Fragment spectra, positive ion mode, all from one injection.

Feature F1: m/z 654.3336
m/z 57.0708, relInt 38, annotation C4H9+
m/z 59.0612, relInt 8
m/z 83.0499, relInt 29, annotation C5H7O+
m/z 86.0973, relInt 7
m/z 91.0551, relInt 7, annotation C7H7+
m/z 91.9287, relInt 8
m/z 147.1168, relInt 41, annotation C11H15+
m/z 159.0805, relInt 6, annotation C11H11O+
m/z 163.0155, relInt 6, annotation C5H8O4P+
m/z 175.0166, relInt 6, annotation C6H8O4P+
m/z 259.1702, relInt 5, annotation C17H23O2+
m/z 292.2446, relInt 6
m/z 306.9082, relInt 5
m/z 326.8067, relInt 5
m/z 337.0247, relInt 74
m/z 341.2375, relInt 5, annotation C16H39O3P2+
m/z 382.2101, relInt 5
m/z 393.0875, relInt 31, annotation C15H23O8P2+
m/z 404.6563, relInt 5
m/z 474.8355, relInt 6
m/z 475.3459, relInt 6, annotation C29H47O5+
m/z 525.1822, relInt 25, annotation C25H35O8P2+
m/z 581.2447, relInt 45, annotation C29H43O8P2+ loss of C4H11N
m/z 582.2415, relInt 10, annotation C28H42NO8P2+ loss of C5H12
m/z 637.3068, relInt 100, annotation C33H51O8P2+ loss of NH3
m/z 638.3073, relInt 22
Interpretation: Tentative composition C33H54NO8P2+. Retention 403 s.
Chance of each structure for C33H50O8P2 [M+NH4]+: 51% CC(C)(C)c1ccc(OP2(=O)OCC3(CO2)COP(=O)(Oc2ccc(C(C)(C)C)cc2C(C)(C)C)OC3)c(C(C)(C)C)c1 | 49% other

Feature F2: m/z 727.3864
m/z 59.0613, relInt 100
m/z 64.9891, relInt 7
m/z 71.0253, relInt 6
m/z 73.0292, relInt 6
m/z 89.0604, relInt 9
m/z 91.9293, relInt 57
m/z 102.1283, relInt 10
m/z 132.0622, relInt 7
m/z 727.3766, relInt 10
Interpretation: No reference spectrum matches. No confident formula. Small ions: 102.1283 C6H16N+, 89.0604 C4H9O2+, 73.0292 C3H5O2+, 71.0253 C2H3N2O+, 59.0613 C2H7N2+. Retention 436 s.

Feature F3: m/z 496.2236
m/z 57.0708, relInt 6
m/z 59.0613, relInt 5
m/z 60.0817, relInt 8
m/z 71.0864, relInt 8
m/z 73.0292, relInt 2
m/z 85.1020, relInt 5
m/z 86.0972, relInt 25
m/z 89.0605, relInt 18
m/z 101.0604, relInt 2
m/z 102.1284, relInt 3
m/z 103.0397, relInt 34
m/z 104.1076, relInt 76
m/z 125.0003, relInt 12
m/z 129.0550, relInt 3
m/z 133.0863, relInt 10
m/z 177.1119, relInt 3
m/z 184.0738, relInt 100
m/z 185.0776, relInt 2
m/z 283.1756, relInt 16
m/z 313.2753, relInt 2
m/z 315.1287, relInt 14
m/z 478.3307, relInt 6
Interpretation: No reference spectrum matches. No confident formula. Small ions: 104.1076 C5H14NO+, 103.0397 C4H7O3+, 89.0605 C4H9O2+, 86.0972 C5H12N+, 71.0864 C5H11+, 60.0817 C3H10N+, 57.0708 C4H9+. Commonly read as 104.1076 (choline), 89.0605 (polyethylene glycol unit), though other structures fit. Retention 286 s.

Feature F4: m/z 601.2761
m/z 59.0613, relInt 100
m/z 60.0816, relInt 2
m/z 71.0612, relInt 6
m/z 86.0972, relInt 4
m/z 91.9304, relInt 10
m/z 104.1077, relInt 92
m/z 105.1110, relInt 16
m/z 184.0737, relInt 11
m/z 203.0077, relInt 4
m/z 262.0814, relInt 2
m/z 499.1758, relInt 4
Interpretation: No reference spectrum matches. No confident formula. Small ions: 104.1077 C5H14NO+, 71.0612 C3H7N2+, 59.0613 C2H7N2+. Commonly read as 104.1077 (choline), though other structures fit. Retention 236 s.

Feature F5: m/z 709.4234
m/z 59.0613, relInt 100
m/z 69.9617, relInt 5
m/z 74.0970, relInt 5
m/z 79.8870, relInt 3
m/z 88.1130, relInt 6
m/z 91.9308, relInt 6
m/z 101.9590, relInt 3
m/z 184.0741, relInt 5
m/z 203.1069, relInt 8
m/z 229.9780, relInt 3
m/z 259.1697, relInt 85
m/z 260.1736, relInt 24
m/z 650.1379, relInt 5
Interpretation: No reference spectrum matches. No confident formula. Small ions: 88.1130 C5H14N+, 59.0613 C2H7N2+. Retention 306 s.

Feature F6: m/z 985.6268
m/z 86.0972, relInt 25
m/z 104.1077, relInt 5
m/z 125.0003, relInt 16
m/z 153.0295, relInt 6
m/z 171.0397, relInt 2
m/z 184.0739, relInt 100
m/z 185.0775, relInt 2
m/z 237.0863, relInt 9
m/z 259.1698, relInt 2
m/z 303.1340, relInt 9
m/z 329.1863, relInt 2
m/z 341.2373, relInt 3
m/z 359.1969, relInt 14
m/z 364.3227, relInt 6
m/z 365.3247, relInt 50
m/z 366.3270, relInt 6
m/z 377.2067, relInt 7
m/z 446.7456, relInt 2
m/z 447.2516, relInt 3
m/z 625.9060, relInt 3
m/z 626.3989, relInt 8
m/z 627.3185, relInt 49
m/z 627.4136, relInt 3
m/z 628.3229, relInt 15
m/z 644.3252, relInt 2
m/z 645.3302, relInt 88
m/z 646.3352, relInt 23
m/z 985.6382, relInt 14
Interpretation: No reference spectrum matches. No confident formula. Small ions: 104.1077 C5H14NO+, 86.0972 C5H12N+. Retention 405 s.

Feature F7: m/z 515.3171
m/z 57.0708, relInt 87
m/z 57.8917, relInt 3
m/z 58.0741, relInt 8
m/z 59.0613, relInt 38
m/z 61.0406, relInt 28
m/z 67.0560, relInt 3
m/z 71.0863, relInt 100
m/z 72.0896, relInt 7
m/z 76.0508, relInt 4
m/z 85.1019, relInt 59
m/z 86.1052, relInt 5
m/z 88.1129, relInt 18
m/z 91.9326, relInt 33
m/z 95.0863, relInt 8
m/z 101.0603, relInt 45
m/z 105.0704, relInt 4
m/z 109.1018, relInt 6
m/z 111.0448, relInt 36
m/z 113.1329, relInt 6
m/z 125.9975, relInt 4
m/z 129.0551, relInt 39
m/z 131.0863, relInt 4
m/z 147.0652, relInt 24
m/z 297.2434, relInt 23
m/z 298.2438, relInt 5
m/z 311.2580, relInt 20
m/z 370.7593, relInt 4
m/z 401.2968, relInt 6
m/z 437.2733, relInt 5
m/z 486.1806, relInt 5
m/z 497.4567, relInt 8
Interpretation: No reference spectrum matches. No confident formula. Small ions: 113.1329 C8H17+, 109.1018 C8H13+, 95.0863 C7H11+, 88.1129 C5H14N+, 85.1019 C6H13+, 71.0863 C5H11+, 59.0613 C2H7N2+, 57.0708 C4H9+. Retention 420 s.

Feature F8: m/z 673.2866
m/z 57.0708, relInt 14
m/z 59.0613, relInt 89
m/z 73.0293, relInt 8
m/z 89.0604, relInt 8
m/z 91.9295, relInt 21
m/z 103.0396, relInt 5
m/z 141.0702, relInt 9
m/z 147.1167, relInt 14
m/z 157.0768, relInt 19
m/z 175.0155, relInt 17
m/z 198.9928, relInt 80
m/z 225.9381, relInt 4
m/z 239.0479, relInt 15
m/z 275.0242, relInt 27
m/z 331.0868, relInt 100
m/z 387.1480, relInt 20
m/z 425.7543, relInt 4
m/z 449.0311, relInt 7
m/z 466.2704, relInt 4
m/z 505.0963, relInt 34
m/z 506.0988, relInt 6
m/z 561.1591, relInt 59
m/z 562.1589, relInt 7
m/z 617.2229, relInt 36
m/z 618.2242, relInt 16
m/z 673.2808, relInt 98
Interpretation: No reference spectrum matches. No confident formula. Small ions: 157.0768 C10H9N2+, 141.0702 C11H9+, 89.0604 C4H9O2+, 73.0293 C3H5O2+, 59.0613 C2H7N2+, 57.0708 C4H9+. Retention 212 s.

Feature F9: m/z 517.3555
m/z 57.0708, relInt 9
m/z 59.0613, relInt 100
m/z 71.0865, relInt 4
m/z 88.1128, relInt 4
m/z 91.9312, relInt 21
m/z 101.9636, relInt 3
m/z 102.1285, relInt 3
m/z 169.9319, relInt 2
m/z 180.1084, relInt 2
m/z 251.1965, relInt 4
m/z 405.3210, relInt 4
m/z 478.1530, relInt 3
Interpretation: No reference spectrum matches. No confident formula. Small ions: 59.0613 C2H7N2+, 57.0708 C4H9+. Retention 457 s.

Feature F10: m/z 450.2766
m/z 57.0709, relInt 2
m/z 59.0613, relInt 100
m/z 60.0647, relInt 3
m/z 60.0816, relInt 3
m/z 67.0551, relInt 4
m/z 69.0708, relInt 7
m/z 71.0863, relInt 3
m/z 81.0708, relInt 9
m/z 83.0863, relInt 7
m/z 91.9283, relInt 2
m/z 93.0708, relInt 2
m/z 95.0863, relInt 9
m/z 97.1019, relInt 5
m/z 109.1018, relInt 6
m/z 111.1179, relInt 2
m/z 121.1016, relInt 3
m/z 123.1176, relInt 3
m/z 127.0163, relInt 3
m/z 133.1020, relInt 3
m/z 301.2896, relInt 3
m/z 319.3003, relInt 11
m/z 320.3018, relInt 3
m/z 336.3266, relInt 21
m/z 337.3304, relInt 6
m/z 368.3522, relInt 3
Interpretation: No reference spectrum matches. No confident formula. Small ions: 109.1018 C8H13+, 95.0863 C7H11+, 83.0863 C6H11+, 81.0708 C6H9+, 69.0708 C5H9+, 59.0613 C2H7N2+. Retention 392 s.

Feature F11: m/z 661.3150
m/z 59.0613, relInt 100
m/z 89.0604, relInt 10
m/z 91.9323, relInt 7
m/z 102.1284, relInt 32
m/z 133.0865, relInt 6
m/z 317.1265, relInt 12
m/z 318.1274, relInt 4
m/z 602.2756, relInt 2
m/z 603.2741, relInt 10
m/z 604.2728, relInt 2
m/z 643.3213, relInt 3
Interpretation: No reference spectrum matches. No confident formula. Small ions: 102.1284 C6H16N+, 89.0604 C4H9O2+, 59.0613 C2H7N2+. Retention 237 s.

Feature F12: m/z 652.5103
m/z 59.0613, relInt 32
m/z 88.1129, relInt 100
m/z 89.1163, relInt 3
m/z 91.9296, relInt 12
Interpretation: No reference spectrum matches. No confident formula. Small ions: 88.1129 C5H14N+, 59.0613 C2H7N2+. Retention 374 s.

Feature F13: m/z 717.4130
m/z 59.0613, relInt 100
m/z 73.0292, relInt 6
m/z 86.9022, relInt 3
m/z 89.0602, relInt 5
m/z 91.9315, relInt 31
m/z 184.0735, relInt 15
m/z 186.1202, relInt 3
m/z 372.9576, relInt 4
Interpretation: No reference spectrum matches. No confident formula. Small ions: 73.0292 C3H5O2+, 59.0613 C2H7N2+. Retention 482 s.

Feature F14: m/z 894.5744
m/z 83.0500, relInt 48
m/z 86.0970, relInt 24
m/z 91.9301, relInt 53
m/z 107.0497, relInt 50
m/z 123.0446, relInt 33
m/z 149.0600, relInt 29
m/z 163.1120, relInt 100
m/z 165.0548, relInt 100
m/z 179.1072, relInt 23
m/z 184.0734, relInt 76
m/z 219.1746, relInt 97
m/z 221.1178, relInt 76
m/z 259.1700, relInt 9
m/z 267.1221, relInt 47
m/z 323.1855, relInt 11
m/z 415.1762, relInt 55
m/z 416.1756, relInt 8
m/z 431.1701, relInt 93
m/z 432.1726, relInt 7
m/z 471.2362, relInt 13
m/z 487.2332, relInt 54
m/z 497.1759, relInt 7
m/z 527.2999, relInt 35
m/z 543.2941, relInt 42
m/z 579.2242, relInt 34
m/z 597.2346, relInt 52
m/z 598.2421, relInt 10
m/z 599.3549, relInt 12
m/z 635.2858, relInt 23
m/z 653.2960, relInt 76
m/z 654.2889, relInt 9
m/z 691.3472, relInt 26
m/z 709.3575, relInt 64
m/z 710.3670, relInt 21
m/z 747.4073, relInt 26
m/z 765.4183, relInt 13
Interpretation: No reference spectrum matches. No confident formula. Small ions: 86.0970 C5H12N+. Retention 335 s.

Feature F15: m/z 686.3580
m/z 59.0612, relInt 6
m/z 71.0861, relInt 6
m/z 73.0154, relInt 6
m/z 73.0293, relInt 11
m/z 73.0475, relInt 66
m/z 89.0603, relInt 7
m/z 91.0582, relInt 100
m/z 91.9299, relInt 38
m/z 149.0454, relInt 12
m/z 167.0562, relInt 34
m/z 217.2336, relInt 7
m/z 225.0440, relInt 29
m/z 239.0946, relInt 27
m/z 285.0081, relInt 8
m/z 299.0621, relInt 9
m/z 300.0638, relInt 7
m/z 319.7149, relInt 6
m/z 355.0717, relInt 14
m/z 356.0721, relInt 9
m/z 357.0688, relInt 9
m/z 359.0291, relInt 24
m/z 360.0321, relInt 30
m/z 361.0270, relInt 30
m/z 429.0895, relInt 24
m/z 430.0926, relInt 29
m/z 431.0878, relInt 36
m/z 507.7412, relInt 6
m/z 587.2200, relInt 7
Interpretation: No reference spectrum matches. No confident formula. Small ions: 89.0603 C4H9O2+, 73.0293 C3H5O2+, 71.0861 C5H11+, 59.0612 C2H7N2+. Retention 495 s.

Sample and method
Source: Homo sapiens
Acquired on: Q-Exactive
Preparation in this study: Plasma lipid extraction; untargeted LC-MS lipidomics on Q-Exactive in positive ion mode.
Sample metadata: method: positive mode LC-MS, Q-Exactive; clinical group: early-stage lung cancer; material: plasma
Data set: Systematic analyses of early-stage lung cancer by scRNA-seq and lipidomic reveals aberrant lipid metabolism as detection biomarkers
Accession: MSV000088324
